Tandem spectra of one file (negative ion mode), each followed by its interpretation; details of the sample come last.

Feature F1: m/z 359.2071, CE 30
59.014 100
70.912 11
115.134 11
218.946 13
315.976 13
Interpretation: Tentative composition C18H31O7-. Estimated probability 0.86. The spectrum may be mixed. Observed at 978 s.
Assigned peaks: 59.014 C2H3O2-

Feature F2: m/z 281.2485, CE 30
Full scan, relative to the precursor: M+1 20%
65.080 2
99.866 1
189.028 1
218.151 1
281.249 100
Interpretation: Tentative composition C18H33O2-. A better scan would help confirm this. Observed at 979 s.

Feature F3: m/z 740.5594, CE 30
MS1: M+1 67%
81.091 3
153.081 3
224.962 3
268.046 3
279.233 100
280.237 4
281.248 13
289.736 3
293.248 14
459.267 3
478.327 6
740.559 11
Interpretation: Tentative composition C42H79NO7P-. Observed at 979 s.
Assigned peaks: 279.233 C18H31O2-; 281.248 C18H33O2-; 293.248 C19H33O2-; 740.559 C42H79NO7P- (precursor)

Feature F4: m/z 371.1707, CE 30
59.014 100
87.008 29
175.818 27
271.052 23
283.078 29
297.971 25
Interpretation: Tentative composition C18H27O8-. Estimated probability 0.64. The spectrum may be mixed. Observed at 978 s.
Assigned peaks: 59.014 C2H3O2-; 87.008 C3H3O3-

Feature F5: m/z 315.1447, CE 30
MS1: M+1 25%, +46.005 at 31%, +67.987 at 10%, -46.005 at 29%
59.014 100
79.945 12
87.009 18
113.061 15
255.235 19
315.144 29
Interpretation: The ion is C15H23O7-. A better scan would help confirm this. Estimated probability 0.93. Observed at 981 s.
Assigned peaks: 59.014 C2H3O2-; 87.009 C3H3O3-; 113.061 C6H9O2-; 315.144 C15H23O7- (precursor)

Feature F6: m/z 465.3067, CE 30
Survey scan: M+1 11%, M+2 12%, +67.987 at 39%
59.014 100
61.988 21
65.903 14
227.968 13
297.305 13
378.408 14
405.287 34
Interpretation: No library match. Formula: undetermined. Neutral losses: C2H4O2 to 405.287. Observed at 981 s.

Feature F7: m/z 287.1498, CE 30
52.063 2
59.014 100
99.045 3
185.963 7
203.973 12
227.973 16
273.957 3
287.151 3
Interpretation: Tentative composition C14H23O6-. Estimated probability 0.57. The spectrum may be mixed. Observed at 978 s.
Assigned peaks: 59.014 C2H3O2-; 287.151 C14H23O6- (precursor)

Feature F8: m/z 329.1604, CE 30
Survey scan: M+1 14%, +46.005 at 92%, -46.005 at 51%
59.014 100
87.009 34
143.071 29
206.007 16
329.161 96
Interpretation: Tentative composition C16H25O7-. A better scan would help confirm this. Estimated probability 0.88. Observed at 980 s.
Assigned peaks: 59.014 C2H3O2-; 87.009 C3H3O3-; 143.071 C7H11O3-; 329.161 C16H25O7- (precursor)

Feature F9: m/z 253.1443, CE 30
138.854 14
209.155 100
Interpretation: Likely formula C14H22O4 ([M-H]-, ion C14H21O4-). A better scan would help confirm this. Estimated probability 0.72. The spectrum may be mixed. Observed at 980 s.
Possible structures for C14H22O4 [M-H]- (probability): C=C1C(=O)OC(CCCCCCCC)C1C(=O)O: 0.23; 4-methyl-2-octyl-5-oxo-2H-furan-3-carboxylic acid, CCCCCCCCC1OC(=O)C(C)=C1C(=O)O: 0.03; none of these: 0.74
Assigned peaks: 209.155 C13H21O2-

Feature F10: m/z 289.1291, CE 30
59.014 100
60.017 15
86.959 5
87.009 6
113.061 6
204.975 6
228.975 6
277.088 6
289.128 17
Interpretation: Tentative composition C13H21O7-. A better scan would help confirm this. Estimated probability 0.79. The spectrum may be mixed. Observed at 981 s.
Assigned peaks: 59.014 C2H3O2-; 87.009 C3H3O3-; 113.061 C6H9O2-; 289.128 C13H21O7- (precursor)

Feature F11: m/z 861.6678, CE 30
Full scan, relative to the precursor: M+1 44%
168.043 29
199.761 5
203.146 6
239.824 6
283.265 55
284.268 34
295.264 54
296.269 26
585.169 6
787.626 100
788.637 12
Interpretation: The ion is C47H94N2O9P-. Observed at 980 s.

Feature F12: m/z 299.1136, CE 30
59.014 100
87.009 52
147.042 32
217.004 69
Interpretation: The ion is C14H19O7-. A better scan would help confirm this. Estimated probability 0.93. The spectrum may be mixed. Observed at 981 s.
Assigned peaks: 59.014 C2H3O2-; 87.009 C3H3O3-

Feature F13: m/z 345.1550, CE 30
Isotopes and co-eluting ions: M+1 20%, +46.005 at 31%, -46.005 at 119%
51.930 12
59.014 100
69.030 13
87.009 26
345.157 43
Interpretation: Tentative composition C16H25O8-. Estimated probability 0.90. Observed at 981 s.
Assigned peaks: 59.014 C2H3O2-; 87.009 C3H3O3-; 345.157 C16H25O8- (precursor)

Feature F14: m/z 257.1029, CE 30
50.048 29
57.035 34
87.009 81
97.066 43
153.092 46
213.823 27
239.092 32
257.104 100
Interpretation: Tentative composition C12H17O6-. Estimated probability 0.87. The spectrum may be mixed. Observed at 979 s.
Possible structures for C12H18O6 [M-H]- (probability): C=CC(=O)OOC(=O)C(C)=CC(O)(O)C(C)(C)C: 0.09; 2,6-diacetyl-3-methylheptanedioic acid, CC(=O)C(CCC(C)C(C(C)=O)C(=O)O)C(=O)O: 0.05; CC(C)C1(CCC(=O)C(=O)O)C=CC(C)(O)OO1 (in silico): 0.04; none of these: 0.82
Assigned peaks: 57.035 C3H5O-; 87.009 C3H3O3-; 97.066 C6H9O-; 153.092 C9H13O2-; 239.092 C12H15O5-; 257.104 C12H17O6- (precursor)

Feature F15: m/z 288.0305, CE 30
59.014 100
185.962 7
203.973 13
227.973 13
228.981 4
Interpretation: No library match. Formula candidates: C11H12Cl2N3O2- 0.22. The spectrum may be mixed. Observed at 979 s.

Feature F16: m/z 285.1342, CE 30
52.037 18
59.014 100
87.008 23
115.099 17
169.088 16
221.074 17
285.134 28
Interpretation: Tentative composition C14H21O6-. Estimated probability 0.65. The spectrum may be mixed. Observed at 981 s.
Assigned peaks: 59.014 C2H3O2-; 87.008 C3H3O3-; 169.088 C9H13O3-; 285.134 C14H21O6- (precursor)

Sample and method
Sample origin: Caenorhabditis elegans
MS platform: Thermo Orbitrap ID-X Tribrid
Material: whole worms (day 1 adults)
Genotype: osm-8(dr170) mutant
Medium: NGM plates with OP50, 51 mM NaCl
Method: negative mode lipidomics, C18
Time: day 1 adult
Sample: sample source: C.Elegans tissue
Project: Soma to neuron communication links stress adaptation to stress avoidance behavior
